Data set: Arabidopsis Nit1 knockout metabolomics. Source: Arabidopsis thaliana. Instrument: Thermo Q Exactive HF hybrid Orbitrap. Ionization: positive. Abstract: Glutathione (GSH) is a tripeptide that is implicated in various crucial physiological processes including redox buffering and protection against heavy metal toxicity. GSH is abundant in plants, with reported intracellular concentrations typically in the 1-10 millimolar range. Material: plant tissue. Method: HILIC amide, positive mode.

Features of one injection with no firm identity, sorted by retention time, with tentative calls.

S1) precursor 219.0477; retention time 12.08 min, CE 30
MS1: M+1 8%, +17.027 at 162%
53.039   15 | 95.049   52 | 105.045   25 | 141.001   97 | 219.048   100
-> [M+H]+ of C12H10O2S, probably Diphenylsulfone, O=S(=O)(c1ccccc1)c1ccccc1.
Assigned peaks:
m/z 219.048 C12H11O2S+ (precursor)
m/z 141.001 C6H5O2S+ (piece *S(=O)(=O)c1ccccc1)
m/z 95.049 C6H7O+
m/z 53.039 C4H5+
Ranked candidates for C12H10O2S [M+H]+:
0.90 Diphenylsulfone, O=S(=O)(c1ccccc1)c1ccccc1
0.10 none of these

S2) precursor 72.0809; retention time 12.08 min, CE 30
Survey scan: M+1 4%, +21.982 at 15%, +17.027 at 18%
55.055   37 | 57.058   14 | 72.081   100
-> The ion is C4H10N+. Possibly formed in the source.
Assigned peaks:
m/z 72.081 C4H10N+ (precursor)
m/z 55.055 C4H7+

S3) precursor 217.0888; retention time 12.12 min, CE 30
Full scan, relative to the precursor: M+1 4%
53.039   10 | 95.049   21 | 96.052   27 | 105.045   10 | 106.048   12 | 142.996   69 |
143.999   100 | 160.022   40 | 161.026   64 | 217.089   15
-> Likely magnesium adduct ion: MgC4H16N3O4Na+.

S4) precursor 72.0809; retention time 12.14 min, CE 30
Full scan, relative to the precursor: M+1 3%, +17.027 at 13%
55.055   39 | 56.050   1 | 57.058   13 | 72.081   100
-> The ion is C4H10N+. Possibly formed in the source.
Assigned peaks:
m/z 72.081 C4H10N+ (precursor)
m/z 55.055 C4H7+

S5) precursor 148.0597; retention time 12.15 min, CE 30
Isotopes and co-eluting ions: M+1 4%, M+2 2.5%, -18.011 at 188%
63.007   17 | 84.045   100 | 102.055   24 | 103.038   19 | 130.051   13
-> Mass differences fit CH3NO to 103.038, CH2O2 to 102.055, CH2O2 + H2O to 84.045. Small ions: 102.055 C4H8NO2+, 84.045 C4H6NO+. Possible markers: 84.045 (glutamate or glutamine fragment).

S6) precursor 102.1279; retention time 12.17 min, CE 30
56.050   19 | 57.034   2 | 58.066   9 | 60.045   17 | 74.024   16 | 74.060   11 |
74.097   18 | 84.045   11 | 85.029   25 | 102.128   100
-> The ion is C6H16N+. The spectrum may be mixed.

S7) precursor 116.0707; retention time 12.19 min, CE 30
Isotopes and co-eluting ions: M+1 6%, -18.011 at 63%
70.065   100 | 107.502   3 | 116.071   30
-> Ion C5H10NO2+, likely [M+H]+ of C5H9NO2; structure open. This scan alone may not settle the call.
Assigned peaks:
m/z 116.071 C5H10NO2+ (precursor)
m/z 70.065 C4H8N+
Ranked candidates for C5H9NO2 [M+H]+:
0.32 Proline, O=C(O)C1CCCN1
0.68 none of these

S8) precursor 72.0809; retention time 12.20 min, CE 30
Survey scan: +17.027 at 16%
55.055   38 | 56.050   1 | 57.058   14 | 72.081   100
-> The ion is C4H10N+. Possibly formed in the source.
Assigned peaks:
m/z 72.081 C4H10N+ (precursor)
m/z 55.055 C4H7+

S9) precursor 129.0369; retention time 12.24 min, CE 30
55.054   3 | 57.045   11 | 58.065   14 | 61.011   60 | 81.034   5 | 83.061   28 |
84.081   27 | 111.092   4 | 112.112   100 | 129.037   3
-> Small ions: 83.061 C4H7N2+, 57.045 C2H5N2+. The spectrum may be mixed.

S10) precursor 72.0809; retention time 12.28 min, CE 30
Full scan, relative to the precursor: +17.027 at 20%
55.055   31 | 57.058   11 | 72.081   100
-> The ion is C4H10N+. Possibly formed in the source.
Assigned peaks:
m/z 72.081 C4H10N+ (precursor)
m/z 55.055 C4H7+

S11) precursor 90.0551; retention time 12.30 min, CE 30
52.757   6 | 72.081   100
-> The ion is C3H8NO2+. This scan alone may not settle the call. Some main peaks are unassigned, so the spectrum may be mixed.

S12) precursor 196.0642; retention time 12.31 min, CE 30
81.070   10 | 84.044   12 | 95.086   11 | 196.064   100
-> [M+H]+ of C6H13NO4S, probably MES, O=S(=O)(O)CCN1CCOCC1. This scan alone may not settle the call. The spectrum may be mixed.
Assigned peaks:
m/z 196.064 C6H14NO4S+ (precursor)
m/z 84.044 C4H6NO+
m/z 81.070 C6H9+
Ranked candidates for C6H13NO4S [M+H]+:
0.88 MES, O=S(=O)(O)CCN1CCOCC1
0.12 none of these

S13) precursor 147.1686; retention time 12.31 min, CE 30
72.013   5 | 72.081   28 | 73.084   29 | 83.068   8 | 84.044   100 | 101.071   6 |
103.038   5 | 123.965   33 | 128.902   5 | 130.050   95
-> The ion is C7H20N3+. The selected precursor is its M+1 isotope peak. The spectrum may be mixed.

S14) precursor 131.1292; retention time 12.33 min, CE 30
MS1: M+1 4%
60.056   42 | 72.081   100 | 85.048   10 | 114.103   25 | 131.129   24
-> Likely Agmatine, N=C(N)NCCCCN or a close isomer (C5H14N4, [M+H]+).
Assigned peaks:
m/z 131.129 C5H15N4+ (precursor)
m/z 114.103 C5H12N3+
m/z 72.081 C4H10N+
Ranked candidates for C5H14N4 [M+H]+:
0.47 Agmatine, N=C(N)NCCCCN
0.53 none of these

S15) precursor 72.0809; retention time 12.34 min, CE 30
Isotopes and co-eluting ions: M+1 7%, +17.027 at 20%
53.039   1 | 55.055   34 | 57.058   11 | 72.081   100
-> The ion is C4H10N+. Possibly formed in the source.
Assigned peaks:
m/z 72.081 C4H10N+ (precursor)
m/z 55.055 C4H7+

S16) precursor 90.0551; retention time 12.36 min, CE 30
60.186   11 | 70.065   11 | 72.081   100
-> The ion is C3H8NO2+. Some main peaks are unassigned, so the spectrum may be mixed.

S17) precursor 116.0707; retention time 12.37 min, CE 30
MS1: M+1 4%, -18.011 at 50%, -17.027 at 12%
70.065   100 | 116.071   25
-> Ion C5H10NO2+, likely [M+H]+ of C5H9NO2; structure open. Likely class: Carboxylic acids and derivatives. This scan alone may not settle the call.
Assigned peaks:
m/z 116.071 C5H10NO2+ (precursor)
m/z 70.065 C4H8N+
Ranked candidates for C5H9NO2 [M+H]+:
0.32 Proline, O=C(O)C1CCCN1
0.68 none of these

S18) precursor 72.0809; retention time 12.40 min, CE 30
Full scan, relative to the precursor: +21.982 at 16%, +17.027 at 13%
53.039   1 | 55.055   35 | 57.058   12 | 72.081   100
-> The ion is C4H10N+. Possibly formed in the source.
Assigned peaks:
m/z 72.081 C4H10N+ (precursor)
m/z 55.055 C4H7+

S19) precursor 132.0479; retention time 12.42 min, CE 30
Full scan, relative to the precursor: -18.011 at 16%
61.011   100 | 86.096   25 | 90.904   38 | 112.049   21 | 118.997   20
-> The ion is C5H10NOS+.

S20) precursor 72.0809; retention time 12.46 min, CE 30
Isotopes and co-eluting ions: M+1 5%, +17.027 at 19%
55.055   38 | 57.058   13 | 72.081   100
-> Best ion formula, uncertain: C4H10N+. Possibly formed in the source.
Assigned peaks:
m/z 72.081 C4H10N+ (precursor)
m/z 55.055 C4H7+

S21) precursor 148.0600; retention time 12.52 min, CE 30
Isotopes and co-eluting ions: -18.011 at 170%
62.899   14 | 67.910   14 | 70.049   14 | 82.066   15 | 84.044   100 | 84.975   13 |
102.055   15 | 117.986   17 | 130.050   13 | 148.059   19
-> [M+H]+ of C5H9NO4, probably glutamic acid, NC(CCC(=O)O)C(=O)O. Likely class: Carboxylic acids and derivatives. This scan alone may not settle the call.
Assigned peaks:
m/z 148.059 C5H10NO4+ (precursor)
m/z 130.050 C5H8NO3+
m/z 102.055 C4H8NO2+
m/z 84.044 C4H6NO+
Ranked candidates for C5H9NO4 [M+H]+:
0.84 glutamic acid, NC(CCC(=O)O)C(=O)O
0.16 none of these

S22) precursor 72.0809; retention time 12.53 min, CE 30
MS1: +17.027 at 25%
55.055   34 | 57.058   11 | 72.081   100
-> The ion is C4H10N+. Possibly formed in the source.
Assigned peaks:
m/z 72.081 C4H10N+ (precursor)
m/z 55.055 C4H7+

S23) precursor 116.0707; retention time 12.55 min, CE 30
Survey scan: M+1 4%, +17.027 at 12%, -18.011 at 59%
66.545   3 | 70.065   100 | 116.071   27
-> Ion C5H10NO2+, likely [M+H]+ of C5H9NO2; structure open. This scan alone may not settle the call.
Assigned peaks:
m/z 116.071 C5H10NO2+ (precursor)
m/z 70.065 C4H8N+
Ranked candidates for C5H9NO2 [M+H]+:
0.32 Proline, O=C(O)C1CCCN1
0.68 none of these

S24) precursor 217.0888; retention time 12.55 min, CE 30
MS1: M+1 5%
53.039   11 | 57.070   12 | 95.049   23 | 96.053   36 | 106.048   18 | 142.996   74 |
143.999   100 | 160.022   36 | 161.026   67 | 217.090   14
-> Likely magnesium adduct ion: MgC4H16N3O4Na+.

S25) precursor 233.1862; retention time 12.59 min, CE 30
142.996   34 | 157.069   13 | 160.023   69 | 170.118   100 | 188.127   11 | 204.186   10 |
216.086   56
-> Best ion formula, uncertain: C11H25N2O3+. Some main peaks are unassigned, so the spectrum may be mixed. The spectrum may be mixed.

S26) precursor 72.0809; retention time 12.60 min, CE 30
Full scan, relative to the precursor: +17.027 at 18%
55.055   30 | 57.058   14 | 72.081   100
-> The ion is C4H10N+. Possibly formed in the source.
Assigned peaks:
m/z 72.081 C4H10N+ (precursor)
m/z 55.055 C4H7+

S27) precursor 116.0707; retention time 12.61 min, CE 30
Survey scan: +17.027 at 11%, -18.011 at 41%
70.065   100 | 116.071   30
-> Ion C5H10NO2+, likely [M+H]+ of C5H9NO2; structure open. This scan alone may not settle the call.
Assigned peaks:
m/z 116.071 C5H10NO2+ (precursor)
m/z 70.065 C4H8N+
Ranked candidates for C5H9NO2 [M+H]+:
0.32 Proline, O=C(O)C1CCCN1
0.68 none of these

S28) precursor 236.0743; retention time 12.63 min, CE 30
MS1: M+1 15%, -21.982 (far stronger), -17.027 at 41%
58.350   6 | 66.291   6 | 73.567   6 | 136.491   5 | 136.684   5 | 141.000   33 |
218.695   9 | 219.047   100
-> Likely Diphenylsulfone, O=S(=O)(c1ccccc1)c1ccccc1 or a close isomer (C12H10O2S, [M+NH4]+).
Assigned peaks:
m/z 219.047 C12H11O2S+
m/z 141.000 C6H5O2S+
Ranked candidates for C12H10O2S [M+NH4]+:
0.41 Diphenylsulfone, O=S(=O)(c1ccccc1)c1ccccc1
0.59 none of these

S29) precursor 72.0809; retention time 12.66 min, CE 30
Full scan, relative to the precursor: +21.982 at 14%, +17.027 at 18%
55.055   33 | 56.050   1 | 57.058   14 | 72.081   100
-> Best ion formula, uncertain: C4H10N+. Possibly formed in the source.
Assigned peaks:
m/z 72.081 C4H10N+ (precursor)
m/z 56.050 C3H6N+
m/z 55.055 C4H7+

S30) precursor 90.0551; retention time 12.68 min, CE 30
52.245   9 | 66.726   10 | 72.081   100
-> The ion is C3H8NO2+. This scan alone may not settle the call. Some main peaks are unassigned, so the spectrum may be mixed.

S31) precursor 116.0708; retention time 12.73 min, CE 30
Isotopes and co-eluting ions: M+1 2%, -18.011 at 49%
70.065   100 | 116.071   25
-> Ion C5H10NO2+, likely [M+H]+ of C5H9NO2; structure open. This scan alone may not settle the call.
Assigned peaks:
m/z 116.071 C5H10NO2+ (precursor)
m/z 70.065 C4H8N+
Ranked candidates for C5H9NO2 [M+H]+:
0.32 Proline, O=C(O)C1CCCN1
0.68 none of these

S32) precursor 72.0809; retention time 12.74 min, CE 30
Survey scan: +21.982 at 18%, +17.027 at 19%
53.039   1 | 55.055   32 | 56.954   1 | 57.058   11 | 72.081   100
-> The ion is C4H10N+. Possibly formed in the source.
Assigned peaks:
m/z 72.081 C4H10N+ (precursor)
m/z 55.055 C4H7+

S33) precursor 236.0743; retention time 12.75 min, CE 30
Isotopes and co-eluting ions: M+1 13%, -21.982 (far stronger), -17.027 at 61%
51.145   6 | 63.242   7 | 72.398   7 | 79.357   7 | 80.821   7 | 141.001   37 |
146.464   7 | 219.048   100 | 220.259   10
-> The ion is C12H14NO2S+.
Assigned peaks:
m/z 219.048 C12H11O2S+
m/z 141.001 C6H5O2S+

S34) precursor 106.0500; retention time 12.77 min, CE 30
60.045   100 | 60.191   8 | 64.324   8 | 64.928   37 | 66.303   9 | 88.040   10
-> Tentatively SERINE, NC(CO)C(=O)O (C3H7NO3, [M+H]+). Likely class: Carboxylic acids and derivatives.
Assigned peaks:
m/z 88.040 C3H6NO2+
m/z 60.045 C2H6NO+
Ranked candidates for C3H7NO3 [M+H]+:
0.62 SERINE, NC(CO)C(=O)O
0.38 none of these
